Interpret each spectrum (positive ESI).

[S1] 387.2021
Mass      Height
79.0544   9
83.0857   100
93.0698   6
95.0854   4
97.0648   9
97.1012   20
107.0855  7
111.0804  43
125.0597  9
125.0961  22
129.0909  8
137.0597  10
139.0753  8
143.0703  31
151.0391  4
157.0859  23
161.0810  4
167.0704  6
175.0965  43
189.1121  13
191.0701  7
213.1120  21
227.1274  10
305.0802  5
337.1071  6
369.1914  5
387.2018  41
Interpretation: Best ion formula, uncertain: C19H31O8+. tR 3.9 min.
Peak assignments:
m/z 79.0544 C6H7+
m/z 83.0857 C6H11+
m/z 93.0698 C7H9+
m/z 95.0854 C7H11+
m/z 97.0648 C6H9O+
m/z 97.1012 C7H13+
m/z 107.0855 C8H11+
m/z 111.0804 C7H11O+
m/z 125.0597 C7H9O2+
m/z 125.0961 C8H13O+
m/z 129.0909 C7H13O2+
m/z 137.0597 C8H9O2+
m/z 139.0753 C8H11O2+
m/z 143.0703 C7H11O3+
m/z 151.0391 C8H7O3+
m/z 157.0859 C8H13O3+
m/z 161.0810 C7H13O4+
m/z 167.0704 C9H11O3+
m/z 175.0965 C8H15O4+
m/z 189.1121 C9H17O4+
m/z 191.0701 C11H11O3+
m/z 213.1120 C11H17O4+
m/z 227.1274 C12H19O4+
m/z 369.1914 C19H29O7+ (H2O lost)
m/z 387.2018 C19H31O8+ precursor

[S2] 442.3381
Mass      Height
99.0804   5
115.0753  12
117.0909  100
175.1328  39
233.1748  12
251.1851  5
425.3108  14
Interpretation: [M+NH4]+ of C21H44O8, probably PPG (7), CC(O)COC(C)COC(C)COC(C)COC(C)COC(C)COC(C)CO. Likely class: Organooxygen compounds. tR 4.0 min.
Candidates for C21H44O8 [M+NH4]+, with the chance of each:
PPG (7), CC(O)COC(C)COC(C)COC(C)COC(C)COC(C)COC(C)CO: 0.76
CC(O)COCC(C)OCC(C)OCC(C)OCC(C)OCC(C)OCC(C)O: 0.04
not listed: 0.20
Peak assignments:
m/z 99.0804 C6H11O+
m/z 115.0753 C6H11O2+
m/z 117.0909 C6H13O2+
m/z 175.1328 C9H19O3+
m/z 233.1748 C12H25O4+
m/z 251.1851 C12H27O5+
m/z 425.3108 C21H45O8+ (NH3 lost)

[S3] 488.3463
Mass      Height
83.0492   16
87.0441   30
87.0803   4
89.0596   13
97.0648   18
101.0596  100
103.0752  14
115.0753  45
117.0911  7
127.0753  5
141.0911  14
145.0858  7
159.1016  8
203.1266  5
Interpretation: Small ions: 159.1016 C8H15O3+, 145.0858 C7H13O3+, 141.0911 C8H13O2+, 117.0911 C6H13O2+, 115.0753 C6H11O2+, 103.0752 C5H11O2+, 101.0596 C5H9O2+, 97.0648 C6H9O+, 89.0596 C4H9O2+, 87.0441 C4H7O2+, 83.0492 C5H7O+. No formula scored well. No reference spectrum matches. tR 3.6 min.

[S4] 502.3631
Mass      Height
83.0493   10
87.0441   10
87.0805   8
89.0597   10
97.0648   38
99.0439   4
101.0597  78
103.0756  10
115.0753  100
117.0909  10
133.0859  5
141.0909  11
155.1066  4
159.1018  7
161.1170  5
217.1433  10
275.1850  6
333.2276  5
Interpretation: Small ions: 159.1018 C8H15O3+, 141.0909 C8H13O2+, 133.0859 C6H13O3+, 117.0909 C6H13O2+, 115.0753 C6H11O2+, 103.0756 C5H11O2+, 101.0597 C5H9O2+, 97.0648 C6H9O+, 89.0597 C4H9O2+, 87.0805 C5H11O+, 87.0441 C4H7O2+, 83.0493 C5H7O+. Tentative formulas, best first: C29H48N3O4+ (score 0.48, explains 97%). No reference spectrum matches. tR 4.0 min.

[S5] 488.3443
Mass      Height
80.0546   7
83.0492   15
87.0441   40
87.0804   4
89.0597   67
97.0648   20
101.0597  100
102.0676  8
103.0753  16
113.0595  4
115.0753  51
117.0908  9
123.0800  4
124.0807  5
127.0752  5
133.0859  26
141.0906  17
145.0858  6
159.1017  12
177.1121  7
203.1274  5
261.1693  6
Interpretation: Small ions: 159.1017 C8H15O3+, 145.0858 C7H13O3+, 133.0859 C6H13O3+, 117.0908 C6H13O2+, 115.0753 C6H11O2+, 103.0753 C5H11O2+, 101.0597 C5H9O2+, 97.0648 C6H9O+, 89.0597 C4H9O2+, 87.0441 C4H7O2+, 83.0492 C5H7O+. No formula scored well. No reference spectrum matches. tR 3.7 min.

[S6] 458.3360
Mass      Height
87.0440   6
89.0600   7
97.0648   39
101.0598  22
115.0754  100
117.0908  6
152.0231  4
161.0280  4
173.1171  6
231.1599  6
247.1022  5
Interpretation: Small ions: 173.1171 C9H17O3+, 117.0908 C6H13O2+, 115.0754 C6H11O2+, 101.0598 C5H9O2+, 97.0648 C6H9O+, 89.0600 C4H9O2+, 87.0440 C4H7O2+. No formula scored well. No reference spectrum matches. tR 3.9 min.

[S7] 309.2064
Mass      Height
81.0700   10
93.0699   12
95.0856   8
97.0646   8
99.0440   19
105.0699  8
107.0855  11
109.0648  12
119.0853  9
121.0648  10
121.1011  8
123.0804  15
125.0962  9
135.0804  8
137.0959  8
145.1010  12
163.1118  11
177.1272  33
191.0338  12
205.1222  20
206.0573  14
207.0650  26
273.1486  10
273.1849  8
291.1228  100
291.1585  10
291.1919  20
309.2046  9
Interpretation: Best ion formula, uncertain: C18H29O4+. tR 3.6 min.

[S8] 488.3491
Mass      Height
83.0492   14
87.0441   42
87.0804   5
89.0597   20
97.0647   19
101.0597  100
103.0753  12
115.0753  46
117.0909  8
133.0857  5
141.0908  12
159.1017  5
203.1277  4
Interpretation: Small ions: 159.1017 C8H15O3+, 141.0908 C8H13O2+, 133.0857 C6H13O3+, 117.0909 C6H13O2+, 115.0753 C6H11O2+, 103.0753 C5H11O2+, 101.0597 C5H9O2+, 97.0647 C6H9O+, 89.0597 C4H9O2+, 87.0441 C4H7O2+, 83.0492 C5H7O+. Tentative formulas, best first: C26H51NO5P+ (score 0.29, explains 97%); C28H46N3O4+ (score 0.09, explains 97%). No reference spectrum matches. tR 3.6 min.

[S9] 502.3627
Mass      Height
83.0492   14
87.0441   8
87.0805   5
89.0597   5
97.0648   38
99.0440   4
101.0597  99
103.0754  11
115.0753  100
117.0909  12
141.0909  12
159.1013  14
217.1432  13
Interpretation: Small ions: 159.1013 C8H15O3+, 141.0909 C8H13O2+, 117.0909 C6H13O2+, 115.0753 C6H11O2+, 103.0754 C5H11O2+, 101.0597 C5H9O2+, 97.0648 C6H9O+, 87.0805 C5H11O+, 87.0441 C4H7O2+, 83.0492 C5H7O+. Tentative formulas, best first: C29H48N3O4+ (score 0.14, explains 97%). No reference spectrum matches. tR 3.8 min.

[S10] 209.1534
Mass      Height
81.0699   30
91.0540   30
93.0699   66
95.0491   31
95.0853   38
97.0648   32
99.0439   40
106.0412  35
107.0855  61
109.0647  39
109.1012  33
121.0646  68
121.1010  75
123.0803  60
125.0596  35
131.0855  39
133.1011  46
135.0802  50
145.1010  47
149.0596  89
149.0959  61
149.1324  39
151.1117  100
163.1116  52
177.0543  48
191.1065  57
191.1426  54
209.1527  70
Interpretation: Ion C13H21O2+, likely [M+H]+ of C13H20O2; structure open. tR 3.6 min.
Peak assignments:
m/z 81.0699 C6H9+
m/z 91.0540 C7H7+
m/z 93.0699 C7H9+
m/z 95.0491 C6H7O+
m/z 95.0853 C7H11+
m/z 97.0648 C6H9O+
m/z 99.0439 C5H7O2+
m/z 106.0412 C7H6O+•
m/z 107.0855 C8H11+
m/z 109.0647 C7H9O+
m/z 109.1012 C8H13+
m/z 121.0646 C8H9O+ (C5H12O lost)
m/z 121.1010 C9H13+ (C4H8O2 lost)
m/z 123.0803 C8H11O+ (C5H10O lost)
m/z 125.0596 C7H9O2+ (C6H12 lost)
m/z 131.0855 C10H11+ (C3H10O2 lost)
m/z 133.1011 C10H13+ (C3H8O2 lost)
m/z 135.0802 C9H11O+ (C4H10O lost)
m/z 145.1010 C11H13+ (C2H8O2 lost)
m/z 149.0959 C10H13O+ (C3H8O lost)
m/z 149.1324 C11H17+ (C2H4O2 lost)
m/z 151.1117 C10H15O+ (C3H6O lost)
m/z 163.1116 C11H15O+ (C2H6O lost)
m/z 191.1426 C13H19O+ (H2O lost)
m/z 209.1527 C13H21O2+ precursor

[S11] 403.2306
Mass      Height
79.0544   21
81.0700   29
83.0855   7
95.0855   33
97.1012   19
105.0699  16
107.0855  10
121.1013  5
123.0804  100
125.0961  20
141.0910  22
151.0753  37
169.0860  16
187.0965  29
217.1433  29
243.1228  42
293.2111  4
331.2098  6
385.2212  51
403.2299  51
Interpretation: Precursor loses H2O to 385.2212. Small ions: 141.0910 C8H13O2+, 125.0961 C8H13O+, 123.0804 C8H11O+, 107.0855 C8H11+, 105.0699 C8H9+, 97.1012 C7H13+, 95.0855 C7H11+, 83.0855 C6H11+, 81.0700 C6H9+, 79.0544 C6H7+. No formula scored well. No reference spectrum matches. tR 3.9 min.

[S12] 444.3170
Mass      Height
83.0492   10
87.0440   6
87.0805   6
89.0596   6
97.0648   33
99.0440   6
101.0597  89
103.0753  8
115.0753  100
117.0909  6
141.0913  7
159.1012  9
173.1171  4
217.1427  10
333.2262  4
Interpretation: Best ion formula, uncertain: C20H46NO9+. This spectrum alone may not be enough to confirm it. tR 3.7 min.
Peak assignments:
m/z 83.0492 C5H7O+
m/z 87.0440 C4H7O2+
m/z 87.0805 C5H11O+
m/z 89.0596 C4H9O2+
m/z 97.0648 C6H9O+
m/z 99.0440 C5H7O2+
m/z 101.0597 C5H9O2+
m/z 103.0753 C5H11O2+
m/z 115.0753 C6H11O2+
m/z 117.0909 C6H13O2+
m/z 141.0913 C8H13O2+
m/z 159.1012 C8H15O3+
m/z 173.1171 C9H17O3+
m/z 217.1427 C11H21O4+
m/z 333.2262 C17H33O6+

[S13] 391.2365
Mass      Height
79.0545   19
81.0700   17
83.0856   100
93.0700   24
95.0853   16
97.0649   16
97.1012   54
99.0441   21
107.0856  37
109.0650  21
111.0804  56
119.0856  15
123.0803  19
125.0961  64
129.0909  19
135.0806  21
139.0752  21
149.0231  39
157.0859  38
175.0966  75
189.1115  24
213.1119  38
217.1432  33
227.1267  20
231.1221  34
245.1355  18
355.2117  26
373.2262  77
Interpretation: Precursor loses H2O to 373.2262. Tentative formulas, best first: C17H35N4O4S+ (score 0.55, explains 96%). Top candidate: [M+H]+ of C17H34N4O4S. Under C17H35N4O4S+: main product ions: 373.2262 C17H33N4O3S+, 217.1432 C11H21O4+, 213.1119 C11H17O4+, 189.1115 C9H17O4+, 175.0966 C8H15O4+, 157.0859 C8H13O3+, 149.0231 C8H5O3+, 139.0752 C8H11O2+, 135.0806 C9H11O+, 129.0909 C7H13O2+, 125.0961 C8H13O+, 123.0803 C8H11O+, 119.0856 C9H11+, 111.0804 C7H11O+, 109.0650 C7H9O+, 107.0856 C8H11+, 99.0441 C5H7O2+, 97.1012 C7H13+, 97.0649 C6H9O+, 95.0853 C7H11+, 93.0700 C7H9+, 83.0856 C6H11+, 81.0700 C6H9+, 79.0545 C6H7+. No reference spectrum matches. tR 3.9 min.

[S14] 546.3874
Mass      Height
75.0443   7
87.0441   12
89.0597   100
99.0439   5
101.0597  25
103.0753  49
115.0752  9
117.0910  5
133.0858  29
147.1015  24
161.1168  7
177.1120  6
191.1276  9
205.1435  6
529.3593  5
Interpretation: Best ion formula, uncertain: C25H56NO11+. tR 3.6 min.
Candidates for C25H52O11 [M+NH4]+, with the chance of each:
CCCCOCCOCCOCCOCCOCCOCCOCCOCCOCCOCCOC: 0.24
not listed: 0.76
Peak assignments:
m/z 75.0443 C3H7O2+
m/z 87.0441 C4H7O2+
m/z 89.0597 C4H9O2+
m/z 99.0439 C5H7O2+
m/z 101.0597 C5H9O2+
m/z 103.0753 C5H11O2+
m/z 115.0752 C6H11O2+
m/z 117.0910 C6H13O2+
m/z 133.0858 C6H13O3+
m/z 147.1015 C7H15O3+
m/z 161.1168 C8H17O3+
m/z 177.1120 C8H17O4+
m/z 191.1276 C9H19O4+
m/z 205.1435 C10H21O4+
m/z 529.3593 C25H53O11+ (NH3 lost)

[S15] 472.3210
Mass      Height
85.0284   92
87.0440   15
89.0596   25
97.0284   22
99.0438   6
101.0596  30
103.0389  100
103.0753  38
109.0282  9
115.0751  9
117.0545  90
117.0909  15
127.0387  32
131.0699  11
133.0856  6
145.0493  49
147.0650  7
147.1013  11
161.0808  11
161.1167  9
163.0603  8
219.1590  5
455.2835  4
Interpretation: Small ions: 161.0808 C7H13O4+, 147.1013 C7H15O3+, 133.0856 C6H13O3+, 131.0699 C6H11O3+, 127.0387 C6H7O3+, 117.0909 C6H13O2+, 117.0545 C5H9O3+, 115.0751 C6H11O2+, 109.0282 C6H5O2+, 103.0753 C5H11O2+, 103.0389 C4H7O3+, 101.0596 C5H9O2+, 99.0438 C5H7O2+, 97.0284 C5H5O2+, 89.0596 C4H9O2+, 87.0440 C4H7O2+, 85.0284 C4H5O2+. No formula scored well. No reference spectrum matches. tR 3.6 min.

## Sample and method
Species named by the depositors: Homo sapiens
Mass spectrometer: Q Exactive
Material: surface swab
Setting: house
Extract: ethanol
Dataset: Homechem LCMS data
